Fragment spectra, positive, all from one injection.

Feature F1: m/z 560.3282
87.0450 2
89.0606 10 C4H9O2+
103.0766 14
117.0920 6 C6H13O2+
123.1482 2
127.0400 2
131.0703 100 C6H11O3+
132.0753 9
133.0868 5 C6H13O3+
140.0698 2
143.9506 2
189.1142 4
381.2560 9
Best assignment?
Tentative composition C24H50NO13+. (p = 0.68). It comes off at 170 s.

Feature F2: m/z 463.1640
112.1083 2
133.0668 2
137.0609 8 C8H9O2+
160.8684 2
161.0600 100 C10H9O2+
162.0632 17
165.1999 2
269.0842 11
290.8818 3
301.1070 63 C17H17O5+
302.1155 15 C17H18O5+•
Which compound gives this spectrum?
Tentative composition C23H27O10+. (p = 0.87). It comes off at 180 s.

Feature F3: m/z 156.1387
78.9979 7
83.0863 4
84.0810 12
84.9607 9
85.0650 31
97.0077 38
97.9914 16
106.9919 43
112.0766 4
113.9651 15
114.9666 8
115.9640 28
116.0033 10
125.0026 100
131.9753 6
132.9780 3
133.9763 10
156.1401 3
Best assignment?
Tentative composition C9H18NO+. May be an in-source fragment. Much of the strong signal is not assigned to this ion. It comes off at 171 s.

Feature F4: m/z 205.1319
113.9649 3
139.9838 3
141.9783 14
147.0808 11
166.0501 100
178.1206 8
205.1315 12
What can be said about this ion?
Tentative composition C10H18N2NaO+. This scan alone may not settle the call. Much of the strong signal is not assigned to this ion. It comes off at 177 s.

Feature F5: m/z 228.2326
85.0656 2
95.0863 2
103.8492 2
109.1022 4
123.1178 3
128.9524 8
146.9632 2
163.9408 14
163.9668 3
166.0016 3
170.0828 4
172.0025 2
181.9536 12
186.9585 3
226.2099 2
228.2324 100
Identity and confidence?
Likely inorganic or metal-containing ion. (p = 0.80). It comes off at 166 s.

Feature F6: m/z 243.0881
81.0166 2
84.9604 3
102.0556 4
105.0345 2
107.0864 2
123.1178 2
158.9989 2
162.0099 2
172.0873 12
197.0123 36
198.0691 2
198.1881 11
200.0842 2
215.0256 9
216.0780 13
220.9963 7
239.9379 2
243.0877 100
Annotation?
Tentative composition C12H11N4O2+. This scan alone may not settle the call. It comes off at 163 s.

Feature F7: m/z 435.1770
75.0443 35 C3H7O2+
90.9774 5
93.0547 100 C3H9O3+
106.0661 19 C7H8N+
132.0443 51 C8H6NO+
133.0493 5
149.0252 6
155.0719 7
209.1203 19 C15H15N+•
225.1059 5
227.1315 18 C15H17NO+•
239.1312 27 C16H17NO+•
269.0964 6
275.1288 5 C16H19O4+
325.1227 5
343.1317 29
373.9734 4
417.1710 19
What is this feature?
Ion C21H27N2O8+, likely [M+H]+ of C21H26N2O8; structure open. Likely class: Benzene and substituted derivatives. This scan alone may not settle the call. (p = 0.80). It comes off at 171 s.
Chance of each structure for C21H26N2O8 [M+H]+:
  O=C(Nc1ccc(Cc2ccc(NC(=O)OCC(O)CO)cc2)cc1)OCC(O)CO (in silico) 0.15
  other 0.85

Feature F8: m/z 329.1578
80.0240 4
90.9777 17
94.1203 4
95.0475 6 C4H8NaO+
123.0427 9 C5H8NaO2+
124.0883 20
137.0592 21 C8H9O2+
165.1151 16
181.0855 6
183.0654 26
187.8846 4
197.0802 9
207.1275 20
255.1203 54 C11H20NaO5+ (loss of C3H6O2)
312.8262 5
329.1574 100 C14H26NaO7+ (precursor)
What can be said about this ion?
Ion C14H26NaO7+, likely [M+Na]+ of C14H26O7; structure open. This scan alone may not settle the call. (p = 0.74). It comes off at 159 s.

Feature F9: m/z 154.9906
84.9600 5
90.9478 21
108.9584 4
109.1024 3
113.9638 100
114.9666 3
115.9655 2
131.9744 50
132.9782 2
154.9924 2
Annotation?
Likely inorganic or metal-containing ion. (p = 0.80). It comes off at 177 s.

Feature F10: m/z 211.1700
81.0701 16 C6H9+
83.0493 12 C5H7O+
88.9527 20
95.0856 36 C7H11+
107.0856 20 C8H11+
109.1013 100 C8H13+
119.0857 24
121.1012 15 C9H13+ (loss of C4H10O2)
123.0804 17 C8H11O+ (loss of C5H12O)
133.1012 22 C10H13+ (loss of C3H10O2)
135.1169 88 C10H15+ (loss of C3H8O2)
136.1221 12
137.0963 21 C9H13O+ (loss of C4H10O)
151.1483 18 C11H19+ (loss of C2H4O2)
166.0500 20
175.1484 31 C13H19+ (loss of 2 H2O)
193.1590 23 C13H21O+ (loss of H2O)
194.0447 16
Annotation?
Ion C13H23O2+, likely [M+H]+ of C13H22O2; structure open. (p = 0.81). It comes off at 161 s.

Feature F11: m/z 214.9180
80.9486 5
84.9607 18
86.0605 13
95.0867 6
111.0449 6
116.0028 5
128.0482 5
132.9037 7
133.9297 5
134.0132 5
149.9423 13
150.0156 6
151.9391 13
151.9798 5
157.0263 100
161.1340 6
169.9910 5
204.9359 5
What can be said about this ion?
Likely inorganic or metal-containing ion. (p = 0.80). It comes off at 187 s.

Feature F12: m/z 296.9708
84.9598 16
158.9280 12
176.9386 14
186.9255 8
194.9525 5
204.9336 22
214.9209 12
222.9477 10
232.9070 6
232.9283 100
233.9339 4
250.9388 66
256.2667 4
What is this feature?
Likely inorganic or metal-containing ion. (p = 0.80). It comes off at 166 s.

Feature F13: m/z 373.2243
95.0864 18 C7H11+
107.0868 12
109.1013 80 C8H13+
119.0856 39 C9H11+
121.1025 17
133.1012 22 C10H13+
135.1169 100 C10H15+
136.1219 15
137.0973 12 C9H13O+
151.1499 7
166.0504 27
175.1508 52
176.1533 7
193.1589 53 C13H21O+
194.0459 21
194.1644 7
211.1697 78 C13H23O2+
212.1762 14
Annotation?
Ion C19H33O7+, likely [M+H]+ of C19H32O7; structure open. Likely class: Fatty Acyls. (p = 0.96). It comes off at 161 s.
Chance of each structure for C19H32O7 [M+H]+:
  CC1=CC(=O)CC(C)(C)C1CCC(C)OC1OC(CO)C(O)C(O)C1O 0.12
  other 0.88

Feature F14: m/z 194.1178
89.0598 2
107.0492 3 C7H7O+ (loss of C4H9NO)
109.9588 3
110.0599 2
113.9638 15
125.9644 1
131.9744 8
135.0442 51 C8H7O2+ (loss of C3H9N)
136.0477 5
136.0705 1
138.0672 1
145.0758 2
149.9613 2
150.0550 5 C8H8NO2+ (loss of C3H8)
166.0502 3
172.9776 1
178.0500 7
194.1178 100 C11H16NO2+ (precursor)
What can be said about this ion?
Ion C11H16NO2+, likely [M+H]+ of C11H15NO2; structure open. (p = 0.73). It comes off at 174 s.

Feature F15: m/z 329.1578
81.0707 3 C6H9+
84.0815 2
84.9609 3
90.9773 6
98.9847 2
123.1176 4 C9H15+
124.0883 10
143.0955 4
145.0517 2
165.1156 11
167.1055 6 C8H16NaO2+
185.0422 55 C6H10NaO5+
198.1134 3
202.1104 11
207.1268 12
220.9359 2
237.9100 3
329.1568 100 C14H26NaO7+ (precursor)
Annotation?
Ion C14H26NaO7+, likely [M+Na]+ of C14H26O7; structure open. (p = 0.87). It comes off at 186 s.

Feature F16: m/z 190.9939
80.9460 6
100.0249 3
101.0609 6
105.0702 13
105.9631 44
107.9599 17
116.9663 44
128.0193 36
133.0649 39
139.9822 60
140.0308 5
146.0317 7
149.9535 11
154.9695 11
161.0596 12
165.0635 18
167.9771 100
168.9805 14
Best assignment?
Likely inorganic or metal-containing ion. (p = 0.80). It comes off at 165 s.

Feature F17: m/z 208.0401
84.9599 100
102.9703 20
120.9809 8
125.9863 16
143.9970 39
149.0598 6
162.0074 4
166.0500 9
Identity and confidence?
Reads as calcium adduct ion (CaC7H10N3O2+). (p = 0.80). It comes off at 168 s.

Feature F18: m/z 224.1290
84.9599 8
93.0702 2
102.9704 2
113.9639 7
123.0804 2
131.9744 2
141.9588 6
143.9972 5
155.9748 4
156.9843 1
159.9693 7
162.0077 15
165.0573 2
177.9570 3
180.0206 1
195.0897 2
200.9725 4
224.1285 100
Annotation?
Tentative composition C12H18NO3+. This spectrum alone may not be enough to confirm it. It comes off at 180 s.

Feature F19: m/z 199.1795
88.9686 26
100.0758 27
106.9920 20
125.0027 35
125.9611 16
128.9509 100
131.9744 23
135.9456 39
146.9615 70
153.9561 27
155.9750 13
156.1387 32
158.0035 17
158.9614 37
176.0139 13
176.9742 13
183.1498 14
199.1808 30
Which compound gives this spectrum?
Tentative composition C11H23N2O+. This spectrum alone may not be enough to confirm it. Much of the strong signal is not assigned to this ion. It comes off at 173 s.

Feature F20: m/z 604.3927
99.0817 4
101.0971 3
115.0757 7 C6H11O2+
117.0911 100 C6H13O2+
118.0958 6
175.1331 41 C9H19O3+
176.1394 5
233.1749 16 C12H25O4+
251.1852 8 C12H27O5+
425.3116 22 C21H45O8+
426.3165 7
447.3481 9
Best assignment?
Ion C27H58NO13+, likely [M+NH4]+ of C27H54O13; structure open. (p = 0.82). It comes off at 183 s.
Chance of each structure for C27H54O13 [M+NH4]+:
  CC(O)COC(C)COC(C)COC(C)COC(C)COC(C)COC(C)COC1OC(CO)C(O)C(O)C1O (in silico) 0.14
  CC(CO)OCC(C)OCC(C)OCC(C)OCC(C)OCC(C)OCC(C)OC1OC(CO)C(O)C(O)C1O (in silico) 0.04
  other 0.82

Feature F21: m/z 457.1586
81.0705 3 C6H9+
89.0603 2 C4H9O2+
102.0920 2 C5H12NO+
107.0865 5 C8H11+
109.1020 4 C8H13+
119.0233 2
133.1014 40 C10H13+
134.1057 3
135.1183 3
137.0965 16 C9H13O+
149.1346 2
153.0012 2
173.1348 2
191.1432 24 C13H19O+
211.1707 2 C13H23O2+
457.1588 100 C21H26N2NaO8+ (precursor)
Best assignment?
Ion C21H26N2NaO8+, likely [M+Na]+ of C21H26N2O8; structure open. Another ion of the same compound would help confirm this. (p = 0.80). It comes off at 177 s.

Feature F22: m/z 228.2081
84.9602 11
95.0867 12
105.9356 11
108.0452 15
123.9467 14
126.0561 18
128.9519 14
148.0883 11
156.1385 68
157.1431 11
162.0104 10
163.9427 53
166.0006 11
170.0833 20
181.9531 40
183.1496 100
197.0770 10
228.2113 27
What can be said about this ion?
Tentative composition C12H26N3O+. This scan alone may not settle the call. It comes off at 177 s.

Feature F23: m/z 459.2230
85.0292 5 C4H5O2+
95.0856 19 C7H11+
107.0868 13
109.1013 71 C8H13+
110.1060 11
119.0857 38 C9H11+
121.1026 10
123.0817 13
133.1029 15
135.1170 100 C10H15+
136.1218 10
137.0961 17 C9H13O+
151.1502 13
175.1485 58 C13H19+
193.1589 64 C13H21O+
194.1654 11
211.1696 88 C13H23O2+
212.1762 16
Annotation?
[M+H]+ of C22H34O10; a weak lead is CC1=CC(=O)CC(C)(C)C1CCC(C)OC1OC(COC(=O)CC(=O)O)C(O)C(O)C1O or something close to it. Likely class: Fatty Acyls. (p = 0.69). It comes off at 179 s.
Chance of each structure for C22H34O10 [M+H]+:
  CC1=CC(=O)CC(C)(C)C1CCC(C)OC1OC(COC(=O)CC(=O)O)C(O)C(O)C1O 0.69
  other 0.31

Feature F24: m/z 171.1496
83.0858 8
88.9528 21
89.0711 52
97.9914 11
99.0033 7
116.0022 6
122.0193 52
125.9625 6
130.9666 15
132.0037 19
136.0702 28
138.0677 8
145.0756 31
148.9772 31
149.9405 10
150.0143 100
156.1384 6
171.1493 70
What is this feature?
Tentative composition C9H19N2O+. This spectrum alone may not be enough to confirm it. Much of the strong signal is not assigned to this ion. It comes off at 170 s.

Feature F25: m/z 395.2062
101.0619 2
185.0433 4 C6H10NaO5+
233.1165 18 C12H18NaO3+
234.1212 3
235.0978 6
235.2797 3
395.2058 100 C19H32NaO7+ (precursor)
Annotation?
[M+Na]+ of C19H32O7; a weak lead is Megastigm-5-en-4-one 9-glucoside, CC1=C(CCC(C)OC2OC(CO)C(O)C(O)C2O)C(C)(C)CCC1=O or something close to it. Another ion of the same compound would help confirm this. (p = 0.51). It comes off at 163 s.

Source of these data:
Organism: Zea mays
Instrument: Q-Exactive
Preparation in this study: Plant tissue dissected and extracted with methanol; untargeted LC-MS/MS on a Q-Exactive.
Treatment: untreated control
Material: corn plant tissue
Extract: methanol
Project: Corn-Bacillus Interaction V
Keywords: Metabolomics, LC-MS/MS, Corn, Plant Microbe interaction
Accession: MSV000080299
